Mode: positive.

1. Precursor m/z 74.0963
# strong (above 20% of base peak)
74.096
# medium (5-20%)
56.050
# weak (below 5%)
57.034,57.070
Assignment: Tentative composition C4H12N+. May be an in-source fragment. Observed at 2.7 min.

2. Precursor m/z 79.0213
# strong (above 20% of base peak)
63.998,79.021 [precursor]
# medium (5-20%)
61.011 [C2H5S+ (H2O lost)]
# weak (below 5%)
62.019,62.990
Assignment: Dimethyl sulfoxide, C[S+](C)[O-]; C2H6OS, [M+H]+. No standard was run. (p = 0.90). Observed at 2.7 min.
Candidates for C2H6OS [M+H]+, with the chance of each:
Dimethyl sulfoxide, C[S+](C)[O-] (90%)
none of these (10%)

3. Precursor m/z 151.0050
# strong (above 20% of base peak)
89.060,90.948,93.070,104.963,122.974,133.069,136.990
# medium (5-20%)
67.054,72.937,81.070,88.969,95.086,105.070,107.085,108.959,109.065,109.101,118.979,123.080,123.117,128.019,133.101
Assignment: Likely inorganic or metal-containing ion. (p = 0.80). Observed at 2.7 min.

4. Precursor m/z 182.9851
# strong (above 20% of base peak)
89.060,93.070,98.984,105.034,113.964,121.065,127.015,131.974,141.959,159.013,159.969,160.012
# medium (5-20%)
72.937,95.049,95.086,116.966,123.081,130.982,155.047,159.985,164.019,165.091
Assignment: Probably not a sample metabolite as such: iron adduct ion, FeC5H7N2O2+. (p = 0.93). Observed at 2.7 min.

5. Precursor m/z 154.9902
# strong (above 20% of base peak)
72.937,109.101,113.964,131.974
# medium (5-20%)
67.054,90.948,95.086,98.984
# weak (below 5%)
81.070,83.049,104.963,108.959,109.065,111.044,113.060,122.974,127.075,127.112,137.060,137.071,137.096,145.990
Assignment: Probably not a sample metabolite as such: iron adduct ion, FeC4H7N2O+. (p = 0.95). Observed at 2.7 min.

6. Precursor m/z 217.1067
# strong (above 20% of base peak)
111.044 [C6H7O2+],155.070 [C8H11O3+ (C2H6O2 lost)],173.081 [C8H13O4+ (C2H4O lost)],217.107 [precursor]
# medium (5-20%)
83.049 [C5H7O+],89.060 [C4H9O2+],101.060 [C5H9O2+],129.055 [C6H9O3+ (C4H8O2 lost)],199.097 [C10H15O4+ (H2O lost)]
# weak (below 5%)
55.054,83.086 [C6H11+],85.065,87.044,89.023,99.044,102.055,111.081,113.060,127.076,130.123,147.065,189.087
Assignment: Tentatively Lactone G (AA-DEG), O=C1CCCCC(=O)OCCOCCO1 or a related isomer (C10H16O5, [M+H]+). (p = 0.62). Observed at 2.7 min.
Candidates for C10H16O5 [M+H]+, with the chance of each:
Lactone G (AA-DEG), O=C1CCCCC(=O)OCCOCCO1 (47%)
none of these (53%)

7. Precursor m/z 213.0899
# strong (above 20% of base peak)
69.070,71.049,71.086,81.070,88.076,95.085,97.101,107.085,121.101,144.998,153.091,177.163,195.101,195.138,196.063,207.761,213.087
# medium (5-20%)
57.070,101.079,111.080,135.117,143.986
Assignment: Tentative composition C9H14ClN4+. This scan alone may not settle the call. Observed at 2.7 min.

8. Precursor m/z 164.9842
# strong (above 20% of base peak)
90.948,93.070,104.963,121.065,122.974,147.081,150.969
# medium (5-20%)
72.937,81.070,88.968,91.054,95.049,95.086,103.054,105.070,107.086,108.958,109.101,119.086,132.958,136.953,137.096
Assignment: Probably not a sample metabolite as such: iron adduct ion, FeC3H9O4+. (p = 0.97). Observed at 2.7 min.

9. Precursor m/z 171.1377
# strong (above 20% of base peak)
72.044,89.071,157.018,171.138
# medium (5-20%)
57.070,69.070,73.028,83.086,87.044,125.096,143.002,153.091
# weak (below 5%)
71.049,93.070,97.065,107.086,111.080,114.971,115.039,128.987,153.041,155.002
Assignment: Likely formula C10H18O2 ([M+H]+, ion C10H19O2+). Observed at 2.7 min.

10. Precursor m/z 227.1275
# strong (above 20% of base peak)
89.060 [C4H9O2+],93.070 [C7H9+],121.065 [C8H9O+]
# medium (5-20%)
69.070 [C5H9+],95.086 [C7H11+],109.101 [C8H13+],121.101 [C9H13+],149.133 [C11H17+ (CH2O4 lost)],165.091 [C10H13O2+ (C2H6O2 lost)]
# weak (below 5%)
57.070 [C4H9+],71.049 [C4H7O+],81.070 [C6H9+],83.086 [C6H11+],85.065,91.054 [C7H7+],95.049,99.080 [C6H11O+],107.085,135.117 [C10H15+ (C2H4O4 lost)],139.075,209.190,227.126 [precursor]
Assignment: Likely formula C12H18O4 ([M+H]+, ion C12H19O4+). (p = 0.81). Observed at 2.7 min.
Candidates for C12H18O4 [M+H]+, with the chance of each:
2-[2-(2-phenoxyethoxy)ethoxy]ethanol, OCCOCCOCCOc1ccccc1 (43%)
none of these (57%)

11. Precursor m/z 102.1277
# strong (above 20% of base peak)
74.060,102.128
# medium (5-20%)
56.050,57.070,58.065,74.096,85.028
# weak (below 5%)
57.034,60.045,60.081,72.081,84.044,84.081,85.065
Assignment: Ion formula C6H16N+; adduct and structure open. Observed at 2.7 min.

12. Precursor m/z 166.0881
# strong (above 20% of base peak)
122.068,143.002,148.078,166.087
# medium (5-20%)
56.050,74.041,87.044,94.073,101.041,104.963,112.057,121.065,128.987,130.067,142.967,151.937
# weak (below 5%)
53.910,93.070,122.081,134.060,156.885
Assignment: Mass differences fit H2O to 148.078, 2 H2O to 130.067. Fragments with one fitting formula: 121.065 C8H9O+, 87.044 C4H7O2+, 56.050 C3H6N+. Formula: undetermined. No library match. Observed at 2.7 min.

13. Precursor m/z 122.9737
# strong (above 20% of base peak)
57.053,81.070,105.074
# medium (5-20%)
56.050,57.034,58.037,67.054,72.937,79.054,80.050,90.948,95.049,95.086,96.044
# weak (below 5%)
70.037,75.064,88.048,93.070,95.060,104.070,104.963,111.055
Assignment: Formula: undetermined. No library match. Observed at 2.8 min.

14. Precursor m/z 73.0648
# strong (above 20% of base peak)
55.054 [C4H7+ (H2O lost)],73.065 [precursor]
# weak (below 5%)
53.002,53.039,55.018,58.042,61.077,63.955,65.486,66.912,67.184,70.962
Assignment: Likely formula C4H8O ([M+H]+, ion C4H9O+). (p = 0.94). Observed at 2.8 min.
Candidates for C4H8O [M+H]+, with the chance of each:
Tetrahydrofuran, C1CCOC1 (25%)
Butanone, CCC(C)=O (8%)
2-methylpropanal, CC(C)C=O (6%)
Cyclobutanol, OC1CCC1 (3%)
none of these (58%)

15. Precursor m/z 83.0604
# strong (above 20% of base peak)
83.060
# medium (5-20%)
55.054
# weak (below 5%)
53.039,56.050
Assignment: Likely formula C4H6N2 ([M+H]+, ion C4H7N2+). Observed at 2.8 min.

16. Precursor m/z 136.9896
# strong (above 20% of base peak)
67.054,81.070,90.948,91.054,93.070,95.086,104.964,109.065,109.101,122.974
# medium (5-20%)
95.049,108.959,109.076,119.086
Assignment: Mass differences fit C2H4 to 108.959, CH4O to 104.964, C2H6O to 90.948. Formula: undetermined. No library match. Observed at 2.8 min.

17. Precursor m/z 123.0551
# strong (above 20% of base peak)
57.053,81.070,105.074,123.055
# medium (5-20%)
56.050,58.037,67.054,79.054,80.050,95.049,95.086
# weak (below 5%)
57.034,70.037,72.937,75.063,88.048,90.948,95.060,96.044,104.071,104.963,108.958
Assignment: Ion formula C6H7N2O+; adduct and structure open. This scan alone may not settle the call. Observed at 2.8 min.

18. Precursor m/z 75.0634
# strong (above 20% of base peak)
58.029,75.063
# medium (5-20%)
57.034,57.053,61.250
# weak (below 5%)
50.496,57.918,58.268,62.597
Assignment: Likely formula C3H7NO ([M+H]+, ion C3H8NO+). What was isolated is the M+1 isotope of that ion. (p = 0.85). Observed at 2.8 min.

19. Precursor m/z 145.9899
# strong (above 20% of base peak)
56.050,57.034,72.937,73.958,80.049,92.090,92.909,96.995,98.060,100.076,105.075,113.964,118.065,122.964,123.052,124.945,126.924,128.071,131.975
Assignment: Mass differences fit CH4O to 113.964. Formula: undetermined. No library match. Observed at 2.8 min.

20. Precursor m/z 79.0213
# strong (above 20% of base peak)
63.998,79.021 [precursor]
# medium (5-20%)
61.011 [C2H5S+ (H2O lost)]
# weak (below 5%)
62.019,62.990
Assignment: Dimethyl sulfoxide, C[S+](C)[O-]; C2H6OS, [M+H]+. No standard was run. (p = 0.90). Observed at 2.8 min.
Candidates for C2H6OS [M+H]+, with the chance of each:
Dimethyl sulfoxide, C[S+](C)[O-] (90%)
none of these (10%)

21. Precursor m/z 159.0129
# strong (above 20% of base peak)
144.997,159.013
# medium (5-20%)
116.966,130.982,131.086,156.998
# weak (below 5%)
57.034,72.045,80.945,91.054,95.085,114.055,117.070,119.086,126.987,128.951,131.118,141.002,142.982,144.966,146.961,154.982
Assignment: Mass differences fit C2H4 to 130.982, C3H6 to 116.966. Formula: undetermined. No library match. Observed at 2.9 min.

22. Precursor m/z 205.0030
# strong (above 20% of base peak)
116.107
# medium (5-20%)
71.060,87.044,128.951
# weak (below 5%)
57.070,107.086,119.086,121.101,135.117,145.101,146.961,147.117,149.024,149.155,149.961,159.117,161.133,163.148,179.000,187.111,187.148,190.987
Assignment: Probably not a sample metabolite as such: iron adduct ion, FeC5H11NO4+. This scan alone may not settle the call. (p = 0.89). Observed at 2.9 min.

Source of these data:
Mass spectrometer: Q Exactive HF
This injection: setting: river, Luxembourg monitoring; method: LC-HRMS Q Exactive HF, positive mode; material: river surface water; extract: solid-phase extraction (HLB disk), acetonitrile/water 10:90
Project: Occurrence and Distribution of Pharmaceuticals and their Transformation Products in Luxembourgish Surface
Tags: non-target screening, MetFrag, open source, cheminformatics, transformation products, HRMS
